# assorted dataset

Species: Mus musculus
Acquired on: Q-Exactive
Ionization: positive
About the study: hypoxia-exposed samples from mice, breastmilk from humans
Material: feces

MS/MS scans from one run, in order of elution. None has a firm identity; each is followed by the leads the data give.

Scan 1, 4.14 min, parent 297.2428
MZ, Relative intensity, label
95.0857, 999, C7H11+
81.0702, 950, C6H9+
253.1955, 569, 
67.0547, 554, C5H7+
109.1015, 491, C8H13+
145.1017, 382, C11H13+
121.1016, 263, 
251.1798, 246, 
123.1173, 225, C9H15+
107.0858, 201, C8H11+
197.1333, 193, 
93.0701, 192, C7H9+
147.1173, 187, C11H15+
83.0858, 178, C6H11+
Interpretation: Tentatively the lipid FA 18:1;O2 (C18H34O4, [M+H-H2O]+). Confidence 0.54.

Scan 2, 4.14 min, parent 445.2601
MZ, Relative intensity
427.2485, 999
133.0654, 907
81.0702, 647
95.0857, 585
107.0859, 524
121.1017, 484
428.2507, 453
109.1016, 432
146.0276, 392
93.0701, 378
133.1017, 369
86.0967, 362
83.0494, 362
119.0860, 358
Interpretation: Low-mass fragments fit 119.0860 C9H11+, 109.1016 C8H13+, 107.0859 C8H11+, 95.0857 C7H11+, 93.0701 C7H9+, 86.0967 C5H12N+, 83.0494 C5H7O+, 81.0702 C6H9+. Possible markers: 86.0967 (leucine or isoleucine immonium).

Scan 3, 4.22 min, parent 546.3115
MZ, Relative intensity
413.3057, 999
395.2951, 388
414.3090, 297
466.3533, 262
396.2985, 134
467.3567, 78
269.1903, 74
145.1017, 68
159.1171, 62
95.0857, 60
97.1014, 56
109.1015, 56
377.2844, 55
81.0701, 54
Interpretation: Tentative composition C27H48NO8S+. A better scan would help confirm this.

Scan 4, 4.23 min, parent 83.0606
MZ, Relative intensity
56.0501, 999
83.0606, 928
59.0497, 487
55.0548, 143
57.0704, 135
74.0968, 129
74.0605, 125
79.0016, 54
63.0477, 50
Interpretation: Tentatively Fomepizole, Cc1cn[nH]c1 (C4H6N2, [M+H]+).

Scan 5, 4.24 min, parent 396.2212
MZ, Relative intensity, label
267.1748, 999, C19H23O+
361.1837, 413, C21H29O3S+
313.1804, 242, C20H25O3+
211.1125, 233, C15H15O+
268.1782, 215, 
315.1778, 166, C20H27OS+
362.1869, 99, 
209.1332, 99, C16H17+
95.0857, 92, C7H11+
81.0702, 92, C6H9+
249.1644, 90, C19H21+
297.1675, 76, C20H25S+
119.0860, 75, C9H11+
100.0759, 72, 
Interpretation: Tentative composition C21H34NO4S+. Confidence 0.53.

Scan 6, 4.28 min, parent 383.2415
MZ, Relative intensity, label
383.2411, 999, C19H36NaO6+ (precursor)
167.1070, 819, C10H15O2+
107.0858, 370, C8H11+
303.1960, 199, 
95.0857, 173, C7H11+
331.1909, 160, 
349.2016, 139, 
321.2067, 130, 
149.0965, 130, C10H13O+
285.1855, 119, 
81.0701, 116, C6H9+
121.1016, 112, 
109.1016, 91, C8H13+
93.0701, 79, C7H9+
Interpretation: Ion C19H36NaO6+, likely [M+Na]+ of C19H36O6; structure open. Another ion of the same compound would help confirm this. Confidence 0.89.

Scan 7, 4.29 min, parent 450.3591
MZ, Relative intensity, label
397.3108, 999, C27H41O2+
415.3214, 317, C27H43O3+
398.3142, 312, 
81.0702, 143, C6H9+
95.0857, 139, C7H11+
145.1017, 131, C11H13+
107.0859, 130, C8H11+
159.1171, 127, C12H15+
416.3250, 127, 
213.1644, 116, C16H21+
109.1016, 108, C8H13+
97.1015, 102, C7H13+
93.0702, 96, C7H9+
105.0702, 95, C8H9+
Interpretation: Ion C27H48NO4+, likely [M+NH4]+ of C27H44O4; structure open. Confidence 0.90.
Chance of each structure for C27H44O4 [M+NH4]+: 3beta,7alpha-Dihydroxy-5-cholestenoate, CC(CCCC(C)C1CCC2C3C(O)C=C4CC(O)CCC4(C)C3CCC12C)C(=O)O, p=0.17; CC(CCCC(C)C1CCC2C3=CCC4CC(O)CCC4(C)C3CC(O)C21C)C(=O)O (in silico), p=0.03; none of these, p=0.80

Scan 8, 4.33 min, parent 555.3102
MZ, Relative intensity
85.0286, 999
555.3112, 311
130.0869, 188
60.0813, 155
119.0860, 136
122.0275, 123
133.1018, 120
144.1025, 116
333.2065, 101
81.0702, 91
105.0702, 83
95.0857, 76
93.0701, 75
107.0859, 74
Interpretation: Tentative formulas, best first: C28H47N2O7S+, score 0.55. Assuming C28H47N2O7S+: fragment formulas: 333.2065 C20H29O4+, 144.1025 C7H14NO2+, 130.0869 C6H12NO2+, 122.0275 C3H8NO2S+, 119.0860 C9H11+, 107.0859 C8H11+, 105.0702 C8H9+, 95.0857 C7H11+, 93.0701 C7H9+, 85.0286 C4H5O2+, 81.0702 C6H9+, 60.0813 C3H10N+.

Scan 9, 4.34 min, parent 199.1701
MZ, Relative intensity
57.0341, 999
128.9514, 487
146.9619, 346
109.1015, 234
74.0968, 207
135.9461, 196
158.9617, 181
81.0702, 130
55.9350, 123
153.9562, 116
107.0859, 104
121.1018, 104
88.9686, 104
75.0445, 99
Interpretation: Ion C12H23O2+, likely [M+H]+ of C12H22O2; structure open. Much of the strong signal is not assigned to this ion.

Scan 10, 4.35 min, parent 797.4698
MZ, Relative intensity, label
141.0188, 999, C6H5O4+
423.3626, 435, C30H47O+
95.0857, 386, C7H11+
203.1800, 383, C15H23+
109.1015, 371, C8H13+
85.0286, 327, C4H5O2+
441.3732, 284, C30H49O2+
163.0603, 227, C6H11O5+
189.1644, 208, C14H21+
163.1483, 207, C12H19+
177.1642, 207, C13H21+
135.1173, 205, C10H15+
91.0391, 202, C3H7O3+
217.1953, 202, C16H25+
Interpretation: Tentatively Soyasaponin III, CC1(C)CC(O)C2(C)CCC3(C)C(=CCC4C5(C)CCC(OC6OC(C(=O)O)C(O)C(O)C6OC6OC(CO)C(O)C(O)C6O)C(C)(CO)C5CCC43C)C2C1 or a related isomer (C42H68O14, [M+H]+). Confidence 0.52.
Chance of each structure for C42H68O14 [M+H]+: Soyasaponin III, CC1(C)CC(O)C2(C)CCC3(C)C(=CCC4C5(C)CCC(OC6OC(C(=O)O)C(O)C(O)C6OC6OC(CO)C(O)C(O)C6O)C(C)(CO)C5CCC43C)C2C1, p=0.29; none of these, p=0.71

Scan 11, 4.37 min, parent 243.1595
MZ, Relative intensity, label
229.1439, 999, C12H21O4+
147.1174, 759, C11H15+
165.1278, 344, C11H17O+
175.1123, 199, C12H15O+
81.0702, 172, C6H9+
123.1173, 145, C9H15+
157.1015, 138, C12H13+
230.1472, 135, 
193.1233, 134, C12H17O2+
119.0860, 118, C9H11+
105.0702, 110, C8H9+
148.1207, 89, 
91.0544, 88, C7H7+
121.1016, 86, 
Interpretation: Tentatively the lipid FA 12:2;O2 methyl ester (C13H22O4, [M+H]+). Confidence 0.54.

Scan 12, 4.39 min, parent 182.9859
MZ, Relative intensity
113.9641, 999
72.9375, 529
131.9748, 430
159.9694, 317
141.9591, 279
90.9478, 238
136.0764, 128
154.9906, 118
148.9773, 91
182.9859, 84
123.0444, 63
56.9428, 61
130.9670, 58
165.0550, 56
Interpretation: Reads as inorganic or metal-containing ion. Confidence 0.80.

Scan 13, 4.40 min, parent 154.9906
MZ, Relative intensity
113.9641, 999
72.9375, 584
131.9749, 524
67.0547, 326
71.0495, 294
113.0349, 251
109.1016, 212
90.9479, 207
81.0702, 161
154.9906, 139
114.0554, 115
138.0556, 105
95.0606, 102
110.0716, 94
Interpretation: Probably not a sample metabolite as such: iron adduct ion, FeC4H7N2O+. Confidence 0.95.

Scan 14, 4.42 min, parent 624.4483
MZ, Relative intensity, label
439.3577, 999, 
189.1645, 632, C14H21+
95.0857, 587, C7H11+
207.1750, 576, C14H23O+
421.3471, 565, 
175.1486, 499, C13H19+
177.1643, 489, C13H21+
201.1647, 460, C15H21+
457.3682, 449, C30H49O3+
149.1329, 428, C11H17+
133.1017, 400, 
109.1016, 398, C8H13+
161.1327, 386, C12H17+
215.1797, 363, C16H23+
Interpretation: Ion C35H62NO8+, likely [M+NH4]+ of C35H58O8; structure open. Confidence 0.99.
Chance of each structure for C35H58O8 [M+NH4]+: CC1(C)CC2C3=CCC4C5(C)CCC(O)C(C)(CO)C5CCC4(C)C3(C)CCC2(C)C(OC2OCC(O)C(O)C2O)C1O, p=0.13; CC1(C)CC2C3=CCC4C5(C)CCC(O)C(C)(CO)C5CCC4(C)C3(C)CCC2(C)C(O)C1OC1OCC(O)C(O)C1O, p=0.05; none of these, p=0.82

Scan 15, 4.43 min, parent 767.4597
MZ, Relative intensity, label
141.0188, 999, C6H5O4+
423.3626, 671, C30H47O+
203.1800, 552, C15H23+
95.0857, 541, C7H11+
109.1015, 499, C8H13+
441.3732, 467, C30H49O2+
163.1483, 321, C12H19+
121.1016, 299, 
135.1173, 288, C10H15+
177.1643, 288, C13H21+
161.1327, 287, C12H17+
217.1954, 286, C16H25+
189.1644, 281, C14H21+
149.1328, 257, C11H17+
Interpretation: [M+H]+ of C41H66O13; probably Soyasaponin IV, CC1(C)CC(O)C2(C)CCC3(C)C(=CCC4C5(C)CCC(OC6OC(C(=O)O)C(O)C(O)C6OC6OCC(O)C(O)C6O)C(C)(CO)C5CCC43C)C2C1 or a near isomer. Confidence 0.89.
Chance of each structure for C41H66O13 [M+H]+: Soyasaponin IV, CC1(C)CC(O)C2(C)CCC3(C)C(=CCC4C5(C)CCC(OC6OC(C(=O)O)C(O)C(O)C6OC6OCC(O)C(O)C6O)C(C)(CO)C5CCC43C)C2C1, p=0.18; none of these, p=0.82

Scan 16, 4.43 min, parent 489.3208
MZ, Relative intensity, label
95.0857, 999, C7H11+
109.1015, 902, C8H13+
107.0859, 855, C8H11+
121.1017, 790, 
119.0860, 706, C9H11+
187.1488, 686, C14H19+
133.1017, 667, 
81.0701, 661, C6H9+
175.1487, 642, C13H19+
173.1331, 626, C13H17+
159.1171, 605, C12H15+
201.1646, 576, C15H21+
147.1175, 569, C11H15+
145.1017, 539, C11H13+
Interpretation: Ion C29H45O6+, likely [M+H]+ of C29H44O6; structure open. Confidence 0.76.
Chance of each structure for C29H44O6 [M+H]+: CC1(C)CCC2(C(=O)O)CCC3=C(CCC4C3(C)CCC3C4(C)CC(O)C(O)C3(C)C(=O)O)C2C1, p=0.16; none of these, p=0.84

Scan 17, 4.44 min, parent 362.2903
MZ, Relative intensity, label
173.1178, 999, C9H17O3+
187.1336, 557, C10H19O3+
109.1016, 532, C8H13+
277.2167, 453, C18H29O2+
125.0966, 412, C8H13O+
155.1071, 411, C9H15O2+
203.1287, 356, C10H19O4+
67.0547, 333, C5H7+
81.0702, 307, C6H9+
195.1389, 296, C12H19O2+
97.1014, 274, C7H13+
149.1329, 251, C11H17+
107.0859, 233, C8H11+
99.0807, 227, C6H11O+
Interpretation: Ion C19H40NO5+, likely [M+NH4]+ of C19H36O5; structure open. Confidence 0.98.

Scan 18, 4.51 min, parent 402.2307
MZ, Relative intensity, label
277.2166, 999, C18H29O2+
126.0224, 679, C2H8NO3S+
81.0702, 313, C6H9+
121.1016, 306, 
95.0857, 289, C7H11+
135.1174, 233, C10H15+
67.0547, 222, C5H7+
93.0701, 222, C7H9+
278.2200, 202, 
107.0858, 195, C8H11+
402.2314, 183, C20H36NO5S+ (precursor)
109.1015, 159, C8H13+
79.0545, 136, C6H7+
133.1018, 131, 
Interpretation: Tentatively the lipid FA 18:3;O amide of taurine (C20H35NO5S, [M+H]+). Confidence 0.62.

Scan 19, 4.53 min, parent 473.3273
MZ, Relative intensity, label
165.0914, 999, C10H13O2+
95.0857, 953, C7H11+
121.1017, 862, 
109.1016, 807, C8H13+
149.0965, 794, C10H13O+
107.0859, 788, C8H11+
177.1643, 720, C13H21+
119.0860, 656, C9H11+
135.1174, 626, C10H15+
81.0702, 625, C6H9+
133.1018, 614, 
173.1331, 613, C13H17+
145.1017, 569, C11H13+
159.1171, 526, C12H15+
Interpretation: Ion C29H45O5+, likely [M+H]+ of C29H44O5; structure open. A better scan would help confirm this. Confidence 0.77.

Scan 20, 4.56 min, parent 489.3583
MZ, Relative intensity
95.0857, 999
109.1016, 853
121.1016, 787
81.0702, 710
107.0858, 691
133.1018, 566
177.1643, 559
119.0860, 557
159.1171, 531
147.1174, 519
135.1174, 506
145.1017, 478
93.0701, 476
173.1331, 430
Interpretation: Low-mass fragments fit 173.1331 C13H17+, 159.1171 C12H15+, 147.1174 C11H15+, 145.1017 C11H13+, 135.1174 C10H15+, 119.0860 C9H11+, 109.1016 C8H13+, 107.0858 C8H11+, 95.0857 C7H11+, 93.0701 C7H9+, 81.0702 C6H9+.

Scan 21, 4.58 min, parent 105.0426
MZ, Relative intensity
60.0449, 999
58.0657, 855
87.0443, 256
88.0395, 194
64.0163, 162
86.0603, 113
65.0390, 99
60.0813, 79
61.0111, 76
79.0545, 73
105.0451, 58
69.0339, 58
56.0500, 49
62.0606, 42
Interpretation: Composition C4H6N2Na+; not identified further. Another ion of the same compound would help confirm this. Much of the strong signal is not assigned to this ion.

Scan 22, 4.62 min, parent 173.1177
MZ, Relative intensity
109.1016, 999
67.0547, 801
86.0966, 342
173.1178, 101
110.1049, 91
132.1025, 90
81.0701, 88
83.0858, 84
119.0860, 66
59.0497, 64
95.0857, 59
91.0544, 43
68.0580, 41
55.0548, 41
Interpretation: Neutral losses: CH2O2 + H2O to 109.1016. Low-mass fragments fit 132.1025 C6H14NO2+, 109.1016 C8H13+, 95.0857 C7H11+, 83.0858 C6H11+, 81.0701 C6H9+, 67.0547 C5H7+, 59.0497 C3H7O+.

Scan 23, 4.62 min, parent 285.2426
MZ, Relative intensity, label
95.0857, 999, C7H11+
69.0703, 982, C5H9+
81.0702, 924, C6H9+
97.1014, 779, C7H13+
83.0858, 769, C6H11+
121.1016, 687, 
135.1174, 647, C10H15+
109.1015, 547, C8H13+
217.1955, 539, C16H25+
133.1017, 461, 
55.0548, 432, C4H7+
67.0546, 422, C5H7+
235.2060, 405, C16H27O+
93.0701, 374, C7H9+
Interpretation: Composition C17H33O3+; not identified further. Likely class: Fatty Acyls. Confidence 1.00.

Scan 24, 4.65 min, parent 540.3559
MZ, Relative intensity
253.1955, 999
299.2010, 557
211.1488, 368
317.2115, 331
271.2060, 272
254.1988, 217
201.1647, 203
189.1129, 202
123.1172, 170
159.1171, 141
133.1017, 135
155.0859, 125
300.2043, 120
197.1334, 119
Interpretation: Low-mass fragments fit 159.1171 C12H15+, 155.0859 C12H11+, 123.1172 C9H15+.

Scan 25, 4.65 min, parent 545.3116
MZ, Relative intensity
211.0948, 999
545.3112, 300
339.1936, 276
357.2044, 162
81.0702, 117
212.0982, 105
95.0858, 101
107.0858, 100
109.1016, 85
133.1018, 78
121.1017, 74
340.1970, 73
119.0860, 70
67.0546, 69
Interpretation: Tentative composition C31H45O8+.

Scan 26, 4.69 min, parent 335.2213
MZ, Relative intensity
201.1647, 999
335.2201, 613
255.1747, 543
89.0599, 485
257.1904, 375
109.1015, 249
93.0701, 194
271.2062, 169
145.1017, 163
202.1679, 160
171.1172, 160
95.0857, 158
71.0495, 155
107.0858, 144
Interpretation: Neutral losses: CH2O2 + H2O to 271.2062. Tentative formulas, best first: C20H31O4+, score 0.90. Assuming C20H31O4+: main product ions: 271.2062 C19H27O+, 257.1904 C18H25O+, 255.1747 C18H23O+, 201.1647 C15H21+, 171.1172 C13H15+, 145.1017 C11H13+, 109.1015 C8H13+, 107.0858 C8H11+, 95.0857 C7H11+, 93.0701 C7H9+, 71.0495 C4H7O+. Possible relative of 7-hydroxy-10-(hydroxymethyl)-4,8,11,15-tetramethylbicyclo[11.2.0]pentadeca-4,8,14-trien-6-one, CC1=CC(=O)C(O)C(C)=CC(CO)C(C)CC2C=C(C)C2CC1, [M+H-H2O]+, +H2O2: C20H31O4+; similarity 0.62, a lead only.

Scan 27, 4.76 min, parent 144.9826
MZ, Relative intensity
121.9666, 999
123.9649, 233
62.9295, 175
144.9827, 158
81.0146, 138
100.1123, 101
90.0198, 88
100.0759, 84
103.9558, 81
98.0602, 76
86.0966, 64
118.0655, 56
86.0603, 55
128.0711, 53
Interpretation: Reads as inorganic or metal-containing ion. A better scan would help confirm this. Confidence 0.78.

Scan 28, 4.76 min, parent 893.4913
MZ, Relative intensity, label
423.3628, 999, C30H47O+
145.0501, 862, C6H9O4+
127.0395, 624, C6H7O3+
141.0189, 508, C6H5O4+
95.0857, 413, C7H11+
201.1647, 368, C15H21+
203.1801, 317, C15H23+
85.0286, 314, C4H5O2+
424.3664, 300, 
109.1016, 300, C8H13+
217.1955, 281, C16H25+
177.1644, 268, C13H21+
189.1645, 255, C14H21+
405.3523, 242, C30H45+
Interpretation: Tentative composition C47H73O16+. Confidence 0.72.

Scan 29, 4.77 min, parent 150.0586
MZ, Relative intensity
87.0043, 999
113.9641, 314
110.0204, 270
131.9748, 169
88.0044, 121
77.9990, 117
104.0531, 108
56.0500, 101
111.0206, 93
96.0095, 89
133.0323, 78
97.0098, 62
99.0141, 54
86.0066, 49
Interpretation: Composition C5H12NO2S+; not identified further. Much of the strong signal is not assigned to this ion.
